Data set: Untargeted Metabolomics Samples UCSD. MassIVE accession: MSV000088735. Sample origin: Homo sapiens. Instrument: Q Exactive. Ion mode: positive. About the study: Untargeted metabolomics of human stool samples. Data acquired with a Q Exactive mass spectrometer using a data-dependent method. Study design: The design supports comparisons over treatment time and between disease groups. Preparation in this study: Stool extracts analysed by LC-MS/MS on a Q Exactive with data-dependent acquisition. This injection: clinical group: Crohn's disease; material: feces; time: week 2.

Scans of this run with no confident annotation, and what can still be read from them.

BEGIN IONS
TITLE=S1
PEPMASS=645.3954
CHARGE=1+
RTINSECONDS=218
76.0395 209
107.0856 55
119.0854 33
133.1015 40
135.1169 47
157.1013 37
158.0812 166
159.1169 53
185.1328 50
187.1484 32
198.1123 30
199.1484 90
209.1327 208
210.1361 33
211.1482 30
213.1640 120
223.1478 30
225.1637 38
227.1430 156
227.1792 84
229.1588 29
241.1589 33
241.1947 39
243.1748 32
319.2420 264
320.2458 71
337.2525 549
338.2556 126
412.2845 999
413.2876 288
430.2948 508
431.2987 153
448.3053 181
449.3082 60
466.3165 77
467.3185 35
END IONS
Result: Likely formula C32H53NO11 ([M+NH4]+, ion C32H57N2O11+).

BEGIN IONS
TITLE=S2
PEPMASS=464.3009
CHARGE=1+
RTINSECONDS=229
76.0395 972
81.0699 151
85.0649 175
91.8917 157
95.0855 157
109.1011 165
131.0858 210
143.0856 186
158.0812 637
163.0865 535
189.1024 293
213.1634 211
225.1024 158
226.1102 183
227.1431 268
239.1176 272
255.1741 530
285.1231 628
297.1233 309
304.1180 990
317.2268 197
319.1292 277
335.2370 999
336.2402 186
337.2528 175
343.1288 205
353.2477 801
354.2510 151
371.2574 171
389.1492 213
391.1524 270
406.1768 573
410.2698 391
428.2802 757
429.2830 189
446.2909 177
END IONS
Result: Likely formula C26H41NO6 ([M+H]+, ion C26H42NO6+). Class: Steroids and steroid derivatives. Estimated probability 0.73.
Fragment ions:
- 76.0395 = C2H6NO2+
- 81.0699 = C6H9+
- 85.0649 = C5H9O+
- 95.0855 = C7H11+
- 109.1011 = C8H13+
- 131.0858 = C10H11+
- 143.0856 = C11H11+
- 158.0812 = C7H12NO3+
- 213.1634 = C16H21+
- 227.1431 = C16H19O+
- 255.1741 = C18H23O+
- 317.2268 = C24H29+ loss of C2H13NO6
- 335.2370 = C24H31O+ loss of C2H11NO5
- 337.2528 = C24H33O+ loss of C2H9NO5
- 353.2477 = C24H33O2+ loss of C2H9NO4
- 371.2574 = C24H35O3+ loss of C2H7NO3
- 410.2698 = C26H36NO3+ loss of 3 H2O
- 428.2802 = C26H38NO4+ loss of 2 H2O
- 446.2909 = C26H40NO5+ loss of H2O
Chance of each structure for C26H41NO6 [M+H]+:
- 7-oxo-glycodeoxycholate, CC(CCC(=O)NCC(=O)O)C1CCC2C3C(=O)CC4CC(O)CCC4(C)C3CC(O)C12C: 22%
- other: 78%

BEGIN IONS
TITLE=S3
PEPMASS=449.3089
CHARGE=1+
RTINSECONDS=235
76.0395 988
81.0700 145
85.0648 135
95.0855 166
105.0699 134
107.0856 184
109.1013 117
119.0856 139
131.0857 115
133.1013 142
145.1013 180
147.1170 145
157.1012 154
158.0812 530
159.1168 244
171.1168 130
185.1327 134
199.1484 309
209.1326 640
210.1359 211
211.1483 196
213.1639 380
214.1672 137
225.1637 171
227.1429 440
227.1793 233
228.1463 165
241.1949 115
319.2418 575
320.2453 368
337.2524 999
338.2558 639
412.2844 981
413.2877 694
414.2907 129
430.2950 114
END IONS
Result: Likely glycocholic acid, CC(CCC(=O)NCC(=O)O)C1CCC2C3C(O)CC4CC(O)CCC4(C)C3CC(O)C12C or a close isomer (C26H43NO6, [M+H-H2O]+). Class: Steroids and steroid derivatives. What was isolated is the M+1 isotope of that ion. Estimated probability 0.85.

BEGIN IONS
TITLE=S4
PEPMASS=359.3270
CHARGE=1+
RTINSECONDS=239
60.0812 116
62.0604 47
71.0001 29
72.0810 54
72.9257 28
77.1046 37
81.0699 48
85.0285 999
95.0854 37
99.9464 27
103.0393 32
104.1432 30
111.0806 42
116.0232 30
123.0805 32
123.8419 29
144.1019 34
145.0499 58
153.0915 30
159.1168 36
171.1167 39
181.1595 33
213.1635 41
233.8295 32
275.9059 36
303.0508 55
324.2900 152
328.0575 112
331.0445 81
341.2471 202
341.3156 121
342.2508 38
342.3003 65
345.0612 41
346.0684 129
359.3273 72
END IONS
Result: Ion formula probably C20H43N2O3+. Estimated probability 0.55.
Fragment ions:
- 60.0812 = C3H10N+
- 62.0604 = C2H8NO+
- 72.0810 = C4H10N+
- 81.0699 = C6H9+
- 85.0285 = C4H5O2+
- 111.0806 = C7H11O+
- 324.2900 = C20H38NO2+ loss of H2O + NH3
- 341.3156 = C20H41N2O2+ loss of H2O
- 342.3003 = C20H40NO3+ loss of NH3
- 359.3273 = C20H43N2O3+ precursor

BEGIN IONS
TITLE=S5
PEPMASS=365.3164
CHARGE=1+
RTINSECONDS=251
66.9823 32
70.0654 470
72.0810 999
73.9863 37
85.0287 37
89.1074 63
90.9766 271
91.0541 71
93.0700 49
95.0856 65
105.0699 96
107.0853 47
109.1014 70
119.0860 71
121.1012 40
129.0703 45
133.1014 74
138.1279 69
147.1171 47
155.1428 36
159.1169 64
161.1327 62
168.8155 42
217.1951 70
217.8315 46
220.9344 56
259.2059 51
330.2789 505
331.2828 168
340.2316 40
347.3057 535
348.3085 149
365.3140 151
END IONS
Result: Ion formula probably C22H41N2O2+. Estimated probability 0.83.
Fragment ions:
- 70.0654 = C4H8N+
- 72.0810 = C4H10N+
- 89.1074 = C4H13N2+
- 91.0541 = C7H7+
- 93.0700 = C7H9+
- 95.0856 = C7H11+
- 105.0699 = C8H9+
- 107.0853 = C8H11+
- 109.1014 = C8H13+
- 119.0860 = C9H11+
- 129.0703 = C10H9+
- 133.1014 = C10H13+
- 138.1279 = C9H16N+
- 147.1171 = C11H15+
- 159.1169 = C12H15+
- 161.1327 = C12H17+
- 217.1951 = C16H25+ loss of C6H16N2O2
- 330.2789 = C22H36NO+ loss of H2O + NH3
- 347.3057 = C22H39N2O+ loss of H2O
- 365.3140 = C22H41N2O2+ precursor

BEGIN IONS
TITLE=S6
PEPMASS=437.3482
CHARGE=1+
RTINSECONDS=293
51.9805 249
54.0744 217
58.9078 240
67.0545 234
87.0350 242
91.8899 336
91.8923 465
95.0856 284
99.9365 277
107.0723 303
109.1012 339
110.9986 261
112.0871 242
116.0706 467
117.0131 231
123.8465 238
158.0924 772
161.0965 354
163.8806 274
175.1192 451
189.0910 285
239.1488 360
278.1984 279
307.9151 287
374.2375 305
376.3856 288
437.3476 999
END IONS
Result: The ion is C24H45N4O3+. This scan alone may not settle the call.

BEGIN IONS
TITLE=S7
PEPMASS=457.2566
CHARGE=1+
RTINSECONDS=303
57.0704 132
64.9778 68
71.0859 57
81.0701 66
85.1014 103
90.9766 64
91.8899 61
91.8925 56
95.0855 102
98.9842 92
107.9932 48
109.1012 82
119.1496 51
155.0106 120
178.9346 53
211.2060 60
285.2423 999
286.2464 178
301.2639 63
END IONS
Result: A weak lead: LPG 14:0, C20H41O9P, [M+H]+. Estimated probability 0.64.
Fragment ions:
- 57.0704 = C4H9+
- 71.0859 = C5H11+
- 81.0701 = C6H9+
- 85.1014 = C6H13+
- 95.0855 = C7H11+
- 98.9842 = H4O4P+
- 109.1012 = C8H13+
- 155.0106 = C3H8O5P+
- 211.2060 = C14H27O+
- 285.2423 = C17H33O3+ loss of C3H9O6P

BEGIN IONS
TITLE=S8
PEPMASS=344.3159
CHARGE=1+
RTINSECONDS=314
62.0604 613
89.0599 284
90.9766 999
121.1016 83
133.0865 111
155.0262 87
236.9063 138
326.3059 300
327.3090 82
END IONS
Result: The ion is C20H42NO3+. Class: Organonitrogen compounds. Estimated probability 1.00.
Fragment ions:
- 62.0604 = C2H8NO+
- 121.1016 = C9H13+
- 326.3059 = C20H40NO2+ loss of H2O

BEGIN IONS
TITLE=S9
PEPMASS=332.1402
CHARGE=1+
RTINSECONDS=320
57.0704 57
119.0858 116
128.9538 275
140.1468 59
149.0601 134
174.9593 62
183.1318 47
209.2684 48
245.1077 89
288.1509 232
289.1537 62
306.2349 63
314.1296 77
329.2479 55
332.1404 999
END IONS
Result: Likely formula C17H18FN3O3 ([M+H]+, ion C17H19FN3O3+). Class: Quinolines and derivatives. Estimated probability 1.00.
Fragment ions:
- 57.0704 = C4H9+
- 119.0858 = C9H11+
- 288.1509 = C16H19FN3O+ loss of CO2
- 314.1296 = C17H17FN3O2+ loss of H2O
- 332.1404 = C17H19FN3O3+ precursor

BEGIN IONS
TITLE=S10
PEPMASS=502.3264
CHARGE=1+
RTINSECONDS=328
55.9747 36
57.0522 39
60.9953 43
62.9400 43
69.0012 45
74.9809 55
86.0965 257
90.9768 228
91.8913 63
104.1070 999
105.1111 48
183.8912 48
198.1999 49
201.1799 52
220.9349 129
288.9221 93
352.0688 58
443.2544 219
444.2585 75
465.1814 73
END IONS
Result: Likely formula C24H50NO6P ([M+Na]+, ion C24H50NNaO6P+). Class: Glycerophospholipids. This scan alone may not settle the call. Estimated probability 0.92.
Fragment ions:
- 86.0965 = C5H12N+
- 104.1070 = C5H14NO+
- 443.2544 = C21H41NaO6P+ loss of C3H9N

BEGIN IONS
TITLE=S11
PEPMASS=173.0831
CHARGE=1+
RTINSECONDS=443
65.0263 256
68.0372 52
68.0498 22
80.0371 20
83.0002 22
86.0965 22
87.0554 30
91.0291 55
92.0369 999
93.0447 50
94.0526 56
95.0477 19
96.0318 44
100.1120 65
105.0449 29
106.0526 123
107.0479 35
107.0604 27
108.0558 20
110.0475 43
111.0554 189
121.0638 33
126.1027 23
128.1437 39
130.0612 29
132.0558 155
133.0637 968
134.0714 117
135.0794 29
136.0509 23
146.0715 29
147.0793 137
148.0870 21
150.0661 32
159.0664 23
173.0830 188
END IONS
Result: Fragments with one fitting formula: 132.0558 C7H6N3+, 91.0291 C5H3N2+.

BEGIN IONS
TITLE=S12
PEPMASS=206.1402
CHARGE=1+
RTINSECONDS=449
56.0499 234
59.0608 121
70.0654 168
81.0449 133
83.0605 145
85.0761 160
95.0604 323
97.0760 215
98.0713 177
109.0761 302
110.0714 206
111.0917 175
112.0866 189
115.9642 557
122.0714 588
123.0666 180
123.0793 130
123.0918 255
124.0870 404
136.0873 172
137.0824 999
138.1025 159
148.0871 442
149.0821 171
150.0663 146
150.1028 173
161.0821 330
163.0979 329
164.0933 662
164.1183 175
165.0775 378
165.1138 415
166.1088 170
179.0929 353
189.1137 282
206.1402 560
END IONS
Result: Ion formula probably C10H16N5+. Estimated probability 0.68.
Fragment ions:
- 56.0499 = C3H6N+ loss of C7H10N4
- 59.0608 = C2H7N2+ loss of C8H9N3
- 70.0654 = C4H8N+ loss of C6H8N4
- 81.0449 = C4H5N2+ loss of C6H11N3
- 83.0605 = C4H7N2+ loss of C6H9N3
- 85.0761 = C4H9N2+ loss of C6H7N3
- 95.0604 = C5H7N2+ loss of C5H9N3
- 97.0760 = C5H9N2+ loss of C5H7N3
- 98.0713 = C4H8N3+ loss of C6H8N2
- 109.0761 = C6H9N2+ loss of C4H7N3
- 110.0714 = C5H8N3+ loss of C5H8N2
- 111.0917 = C6H11N2+ loss of C4H5N3
- 112.0866 = C5H10N3+ loss of C5H6N2
- 122.0714 = C6H8N3+ loss of C4H8N2
- 123.0666 = C5H7N4+ loss of C5H9N
- 123.0793 = C6H9N3+•
- 123.0918 = C7H11N2+ loss of C3H5N3
- 124.0870 = C6H10N3+ loss of C4H6N2
- 136.0873 = C7H10N3+ loss of C3H6N2
- 137.0824 = C6H9N4+ loss of C4H7N
- 138.1025 = C7H12N3+ loss of C3H4N2
- 148.0871 = C8H10N3+ loss of C2H6N2
- 149.0821 = C7H9N4+ loss of C3H7N
- 150.1028 = C8H12N3+ loss of C2H4N2
- 161.0821 = C8H9N4+ loss of C2H7N
- 163.0979 = C8H11N4+ loss of C2H5N
- 164.0933 = C7H10N5+ loss of C3H6
- 164.1183 = C9H14N3+ loss of CH2N2
- 165.1138 = C8H13N4+ loss of C2H3N
- 166.1088 = C7H12N5+ loss of C3H4
- 189.1137 = C10H13N4+ loss of NH3
- 206.1402 = C10H16N5+ precursor

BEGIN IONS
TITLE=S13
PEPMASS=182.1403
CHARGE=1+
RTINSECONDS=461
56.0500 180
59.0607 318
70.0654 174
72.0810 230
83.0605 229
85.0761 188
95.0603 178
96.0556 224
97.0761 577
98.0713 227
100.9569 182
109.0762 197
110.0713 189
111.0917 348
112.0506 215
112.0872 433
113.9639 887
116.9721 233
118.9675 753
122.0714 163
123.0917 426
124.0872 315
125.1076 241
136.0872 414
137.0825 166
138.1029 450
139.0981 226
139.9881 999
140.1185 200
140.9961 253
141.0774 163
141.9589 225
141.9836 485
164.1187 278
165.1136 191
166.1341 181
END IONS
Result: Losses from the precursor: NH3 to 165.1136, C2H7N to 137.0825. Fragments with one fitting formula: 165.1136 C8H13N4+, 140.1185 C7H14N3+, 139.0981 C6H11N4+, 138.1029 C7H12N3+, 137.0825 C6H9N4+, 136.0872 C7H10N3+, 125.1076 C7H13N2+, 124.0872 C6H10N3+, 123.0917 C7H11N2+, 122.0714 C6H8N3+, 112.0872 C5H10N3+, 111.0917 C6H11N2+, 110.0713 C5H8N3+, 109.0762 C6H9N2+, 98.0713 C4H8N3+, 97.0761 C5H9N2+, 96.0556 C4H6N3+, 95.0603 C5H7N2+, 85.0761 C4H9N2+, 83.0605 C4H7N2+, 59.0607 C2H7N2+.

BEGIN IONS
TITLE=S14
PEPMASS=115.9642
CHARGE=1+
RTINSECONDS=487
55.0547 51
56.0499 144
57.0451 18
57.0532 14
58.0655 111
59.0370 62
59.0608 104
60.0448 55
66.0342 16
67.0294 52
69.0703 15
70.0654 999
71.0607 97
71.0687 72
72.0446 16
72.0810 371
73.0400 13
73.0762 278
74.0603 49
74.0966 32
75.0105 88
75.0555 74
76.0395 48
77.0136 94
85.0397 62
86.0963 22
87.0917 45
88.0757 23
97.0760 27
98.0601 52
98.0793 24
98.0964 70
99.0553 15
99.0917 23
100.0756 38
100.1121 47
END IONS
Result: No confident match or formula.

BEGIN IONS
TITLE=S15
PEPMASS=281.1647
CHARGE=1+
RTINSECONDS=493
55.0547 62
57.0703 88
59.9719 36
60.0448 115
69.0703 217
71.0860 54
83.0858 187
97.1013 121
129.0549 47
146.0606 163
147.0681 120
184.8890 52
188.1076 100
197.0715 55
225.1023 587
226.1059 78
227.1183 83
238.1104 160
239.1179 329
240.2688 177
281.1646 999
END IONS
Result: Reads as inorganic or metal-containing ion. This scan alone may not settle the call. Estimated probability 0.78.

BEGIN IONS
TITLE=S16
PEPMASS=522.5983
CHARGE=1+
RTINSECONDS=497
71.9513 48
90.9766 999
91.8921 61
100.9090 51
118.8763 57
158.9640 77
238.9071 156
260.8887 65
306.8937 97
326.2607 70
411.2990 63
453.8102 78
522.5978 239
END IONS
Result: Reads as inorganic or metal-containing ion. Estimated probability 0.65.
